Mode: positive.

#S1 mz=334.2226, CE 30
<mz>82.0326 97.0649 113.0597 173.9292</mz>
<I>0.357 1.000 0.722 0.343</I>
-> Composition C16H32NO6+; not identified further. A better scan would help confirm this. The spectrum may be mixed. Retention 12.8 min.
Fragment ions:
- m/z 97.0649 C6H9O+
- m/z 113.0597 C6H9O2+

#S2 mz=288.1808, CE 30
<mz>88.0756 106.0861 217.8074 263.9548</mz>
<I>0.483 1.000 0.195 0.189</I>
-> Composition C14H26NO5+; not identified further. A better scan would help confirm this. The spectrum may be mixed. Retention 12.8 min.
Fragment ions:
- m/z 88.0756 C4H10NO+
- m/z 106.0861 C4H12NO2+

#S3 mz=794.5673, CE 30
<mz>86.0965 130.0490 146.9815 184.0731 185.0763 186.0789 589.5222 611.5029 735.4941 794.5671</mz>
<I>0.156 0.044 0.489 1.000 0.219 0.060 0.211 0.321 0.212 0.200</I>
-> Best ion formula, uncertain: C43H82NNaO8P+. Class: Glycerophospholipids. Retention 12.9 min.
Fragment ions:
- m/z 86.0965 C5H12N+
- m/z 130.0490 C5H8NO3+
- m/z 146.9815 C2H5NaO4P+
- m/z 589.5222 C41H67NO+•
- m/z 611.5029 C40H67O4+
- m/z 735.4941 C40H73NaO8P+ loss of C3H9N
- m/z 794.5671 C43H82NNaO8P+ precursor

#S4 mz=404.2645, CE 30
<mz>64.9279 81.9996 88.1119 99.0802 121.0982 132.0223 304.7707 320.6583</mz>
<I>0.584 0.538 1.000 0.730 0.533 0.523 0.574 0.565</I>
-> Best ion formula, uncertain: C20H38NO7+. A better scan would help confirm this. Some main peaks are unassigned, so the spectrum may be mixed. Retention 12.8 min.

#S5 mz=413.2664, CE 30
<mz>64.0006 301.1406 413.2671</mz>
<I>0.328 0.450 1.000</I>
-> [M+Na]+ of C24H38O4; a weak lead is Dioctyl Phthalate, CCCCCCCCOC(=O)c1ccccc1C(=O)OCCCCCCCC or something close to it. Class: Benzene and substituted derivatives. A better scan would help confirm this. Retention 12.8 min.
Fragment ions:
- m/z 301.1406 C16H22NaO4+
- m/z 413.2671 C24H38NaO4+ precursor
Possible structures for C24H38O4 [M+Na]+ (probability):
- Dioctyl Phthalate, CCCCCCCCOC(=O)c1ccccc1C(=O)OCCCCCCCC 0.52
- Diisooctyl phthalate, CC(C)CCCCCOC(=O)c1ccccc1C(=O)OCCCCCC(C)C 0.07
- other 0.41

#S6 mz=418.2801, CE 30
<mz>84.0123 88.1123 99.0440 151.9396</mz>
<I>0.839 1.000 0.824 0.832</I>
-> Best ion formula, uncertain: C21H40NO7+. This ion alone may not settle the call. The spectrum may be mixed. Retention 12.8 min.
Fragment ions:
- m/z 88.1123 C5H14N+
- m/z 99.0440 C5H7O2+

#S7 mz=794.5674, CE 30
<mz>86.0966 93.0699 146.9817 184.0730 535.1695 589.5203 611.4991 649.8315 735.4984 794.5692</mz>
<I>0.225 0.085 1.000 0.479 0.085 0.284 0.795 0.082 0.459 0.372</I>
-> Best ion formula, uncertain: C43H82NNaO8P+. Class: Glycerophospholipids. Retention 12.8 min.
Fragment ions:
- m/z 86.0966 C5H12N+
- m/z 93.0699 C7H9+
- m/z 146.9817 C2H5NaO4P+
- m/z 589.5203 C41H67NO+•
- m/z 794.5692 C43H82NNaO8P+ precursor

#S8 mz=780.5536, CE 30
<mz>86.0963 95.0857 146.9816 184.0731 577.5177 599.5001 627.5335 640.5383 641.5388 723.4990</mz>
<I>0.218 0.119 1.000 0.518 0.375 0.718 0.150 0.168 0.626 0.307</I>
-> Composition C44H79NO8P+; not identified further. A better scan would help confirm this. Retention 12.7 min.

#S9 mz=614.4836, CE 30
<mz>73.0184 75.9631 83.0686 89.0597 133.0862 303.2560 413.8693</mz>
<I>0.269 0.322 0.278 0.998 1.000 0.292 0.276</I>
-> Best ion formula, uncertain: C31H68NO10+. Retention 12.8 min.
Fragment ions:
- m/z 89.0597 C4H9O2+
- m/z 133.0862 C6H13O3+
- m/z 303.2560 C20H33NO+•

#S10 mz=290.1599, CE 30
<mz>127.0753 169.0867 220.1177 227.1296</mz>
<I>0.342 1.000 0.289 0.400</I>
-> Composition C13H24NO6+; not identified further. A better scan would help confirm this. Retention 12.8 min.

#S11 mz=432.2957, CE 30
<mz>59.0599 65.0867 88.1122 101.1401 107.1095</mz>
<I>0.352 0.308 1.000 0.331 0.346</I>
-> Best ion formula, uncertain: C22H42NO7+. A better scan would help confirm this. Some main peaks are unassigned, so the spectrum may be mixed. The spectrum may be mixed. Retention 12.8 min.

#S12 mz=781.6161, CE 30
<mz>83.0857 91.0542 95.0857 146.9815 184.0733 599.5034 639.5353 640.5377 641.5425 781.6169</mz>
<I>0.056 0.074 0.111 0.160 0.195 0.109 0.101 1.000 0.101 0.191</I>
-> Best ion formula, uncertain: C43H87N2NaO6P+. This ion alone may not settle the call. The spectrum may be mixed. Retention 12.7 min.

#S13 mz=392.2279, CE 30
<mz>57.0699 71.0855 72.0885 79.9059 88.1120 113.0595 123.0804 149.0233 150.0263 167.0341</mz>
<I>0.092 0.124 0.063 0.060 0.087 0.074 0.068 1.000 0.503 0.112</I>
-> Best ion formula, uncertain: C18H34NO8+. This spectrum alone may not be enough to confirm it. The spectrum may be mixed. Retention 12.8 min.
Fragment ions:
- m/z 57.0699 C4H9+
- m/z 71.0855 C5H11+
- m/z 113.0595 C6H9O2+
- m/z 123.0804 C8H11O+
- m/z 149.0233 C8H5O3+
- m/z 167.0341 C8H7O4+

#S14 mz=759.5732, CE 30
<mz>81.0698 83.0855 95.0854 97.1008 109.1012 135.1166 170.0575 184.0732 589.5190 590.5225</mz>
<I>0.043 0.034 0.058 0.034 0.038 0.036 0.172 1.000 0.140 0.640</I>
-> Lipid PC 34:2 (C42H80NO8P, [M+H]+); chains and positions are not fixed. The selected precursor is its M+1 isotope peak. Retention 12.8 min.

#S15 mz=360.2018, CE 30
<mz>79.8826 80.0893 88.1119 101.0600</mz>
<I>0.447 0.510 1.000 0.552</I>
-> Best ion formula, uncertain: C17H30NO7+. This ion alone may not settle the call. The spectrum may be mixed. Retention 12.8 min.
Fragment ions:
- m/z 88.1119 C5H14N+
- m/z 101.0600 C5H9O2+

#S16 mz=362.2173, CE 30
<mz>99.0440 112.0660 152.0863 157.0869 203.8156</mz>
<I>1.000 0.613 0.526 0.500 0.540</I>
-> Best ion formula, uncertain: C17H32NO7+. A better scan would help confirm this. Some main peaks are unassigned, so the spectrum may be mixed. Retention 12.8 min.

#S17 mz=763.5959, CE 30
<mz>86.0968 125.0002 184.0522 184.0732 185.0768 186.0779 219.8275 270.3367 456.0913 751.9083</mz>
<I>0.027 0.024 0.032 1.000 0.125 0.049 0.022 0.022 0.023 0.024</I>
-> Best ion formula, uncertain: C41H84N2O8P+. The spectrum may be mixed. Retention 12.8 min.
Fragment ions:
- m/z 184.0732 C5H15NO4P+

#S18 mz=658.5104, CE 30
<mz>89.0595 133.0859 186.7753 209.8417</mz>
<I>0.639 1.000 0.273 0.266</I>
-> Likely formula C33H68O11 ([M+NH4]+, ion C33H72NO11+). Class: Organooxygen compounds. A better scan would help confirm this. Retention 12.8 min.
Fragment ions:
- m/z 89.0595 C4H9O2+
- m/z 133.0859 C6H13O3+
Possible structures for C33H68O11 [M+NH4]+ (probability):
- C13-Alcohol-10-ethoxylate, CCCCCCCCCCCCCOCCOCCOCCOCCOCCOCCOCCOCCOCCOCCO 0.30
- CC(C)CCCCCCCCCCOCCOCCOCCOCCOCCOCCOCCOCCOCCOCCO 0.03
- other 0.67

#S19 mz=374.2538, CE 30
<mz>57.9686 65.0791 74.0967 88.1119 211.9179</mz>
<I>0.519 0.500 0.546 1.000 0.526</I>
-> Best ion formula, uncertain: C19H36NO6+. A better scan would help confirm this. The spectrum may be mixed. Retention 12.8 min.
Fragment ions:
- m/z 74.0967 C4H12N+
- m/z 88.1119 C5H14N+

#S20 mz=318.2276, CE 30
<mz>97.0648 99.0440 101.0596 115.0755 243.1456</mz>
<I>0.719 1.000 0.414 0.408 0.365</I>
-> Best ion formula, uncertain: C16H32NO5+. A better scan would help confirm this. The spectrum may be mixed. Retention 12.8 min.
Fragment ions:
- m/z 97.0648 C6H9O+
- m/z 99.0440 C5H7O2+
- m/z 101.0596 C5H9O2+
- m/z 115.0755 C6H11O2+

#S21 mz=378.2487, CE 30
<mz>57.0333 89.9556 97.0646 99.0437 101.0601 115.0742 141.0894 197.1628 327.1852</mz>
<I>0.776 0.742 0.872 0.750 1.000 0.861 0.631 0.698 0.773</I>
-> Best ion formula, uncertain: C18H36NO7+. A better scan would help confirm this. The spectrum may be mixed. Retention 12.7 min.
Fragment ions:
- m/z 57.0333 C3H5O+
- m/z 97.0646 C6H9O+
- m/z 99.0437 C5H7O2+
- m/z 101.0601 C5H9O2+
- m/z 115.0742 C6H11O2+

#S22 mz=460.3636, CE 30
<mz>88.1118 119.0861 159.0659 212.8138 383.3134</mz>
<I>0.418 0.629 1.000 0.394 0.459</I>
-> Composition C25H50NO6+; not identified further. A better scan would help confirm this. The spectrum may be mixed. Retention 12.8 min.

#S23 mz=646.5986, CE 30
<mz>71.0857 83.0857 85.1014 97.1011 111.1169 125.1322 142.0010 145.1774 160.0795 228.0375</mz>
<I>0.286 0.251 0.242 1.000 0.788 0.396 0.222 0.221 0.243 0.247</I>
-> Best ion formula, uncertain: C38H80NO6+. This ion alone may not settle the call. Retention 12.9 min.
Fragment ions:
- m/z 71.0857 C5H11+
- m/z 83.0857 C6H11+
- m/z 85.1014 C6H13+
- m/z 97.1011 C7H13+
- m/z 111.1169 C8H15+
- m/z 125.1322 C9H17+

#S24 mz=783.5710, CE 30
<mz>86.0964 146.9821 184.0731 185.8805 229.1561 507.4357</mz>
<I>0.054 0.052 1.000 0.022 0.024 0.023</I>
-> Composition C42H82NNaO8P+; not identified further. Class: Glycerophospholipids. The selected precursor is its M+1 isotope peak. Retention 12.8 min.

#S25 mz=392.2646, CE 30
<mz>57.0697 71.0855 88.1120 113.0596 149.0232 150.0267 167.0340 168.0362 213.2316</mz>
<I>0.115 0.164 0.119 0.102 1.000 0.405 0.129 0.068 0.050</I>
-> Best ion formula, uncertain: C19H38NO7+. This ion alone may not settle the call. The spectrum may be mixed. Retention 12.8 min.
Fragment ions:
- m/z 57.0697 C4H9+
- m/z 71.0855 C5H11+
- m/z 88.1120 C5H14N+
- m/z 113.0596 C6H9O2+
- m/z 149.0232 C8H5O3+
- m/z 167.0340 C8H7O4+

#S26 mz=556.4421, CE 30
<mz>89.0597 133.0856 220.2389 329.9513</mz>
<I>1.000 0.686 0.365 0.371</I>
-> Likely formula C28H58O9 ([M+NH4]+, ion C28H62NO9+). Retention 12.8 min.
Fragment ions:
- m/z 89.0597 C4H9O2+
- m/z 133.0856 C6H13O3+
Possible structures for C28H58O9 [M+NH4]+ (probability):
- Octaethylene glycol monododecyl ether, CCCCCCCCCCCCOCCOCCOCCOCCOCCOCCOCCOCCO 0.30
- CCCCCCOCCOCCOCCOCCOCCOCCOCCOCCOCCCCCC 0.06
- CCCCCCCOCCOCCOCCOCCOCCOCCOCCOCCOCCCCC 0.05
- other 0.59

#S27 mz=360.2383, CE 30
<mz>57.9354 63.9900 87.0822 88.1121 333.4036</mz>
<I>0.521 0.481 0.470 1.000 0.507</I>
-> Best ion formula, uncertain: C18H34NO6+. This ion alone may not settle the call. Some main peaks are unassigned, so the spectrum may be mixed. The spectrum may be mixed. Retention 12.9 min.

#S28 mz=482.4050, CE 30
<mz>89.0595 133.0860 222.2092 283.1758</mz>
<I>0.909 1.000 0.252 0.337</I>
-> Likely formula C25H52O7 ([M+NH4]+, ion C25H56NO7+). Class: Organooxygen compounds. A better scan would help confirm this. The spectrum may be mixed. Retention 12.8 min.
Possible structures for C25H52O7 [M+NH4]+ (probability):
- CCCCCCCCCCCCCOCCOCCOCCOCCOCCOCCO 0.25
- CCCCCCCCCCCC(C)OCCOCCOCCOCCOCCOCCO (in silico) 0.05
- other 0.70

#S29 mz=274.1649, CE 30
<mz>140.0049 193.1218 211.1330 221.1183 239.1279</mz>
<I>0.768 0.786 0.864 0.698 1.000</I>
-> Best ion formula, uncertain: C13H24NO5+. Retention 12.7 min.
Fragment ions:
- m/z 193.1218 C12H17O2+ loss of CH7NO3
- m/z 211.1330 C12H19O3+ loss of CH5NO2
- m/z 239.1279 C13H19O4+ loss of H2O + NH3

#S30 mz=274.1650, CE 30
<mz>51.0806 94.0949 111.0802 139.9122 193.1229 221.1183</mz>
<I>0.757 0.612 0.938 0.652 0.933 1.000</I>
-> Best ion formula, uncertain: C13H24NO5+. A better scan would help confirm this. The spectrum may be mixed. Retention 12.8 min.

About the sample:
Organism: Caenorhabditis elegans
MS platform: Thermo Orbitrap ID-X Tribrid
Material: whole worms (day 1 adults)
Method: positive mode lipidomics, C18
Genotype: wild type
Time: day 1 adult
Medium: NGM plates with OP50, 51 mM NaCl
Sample: sample source: C.Elegans tissue
Project: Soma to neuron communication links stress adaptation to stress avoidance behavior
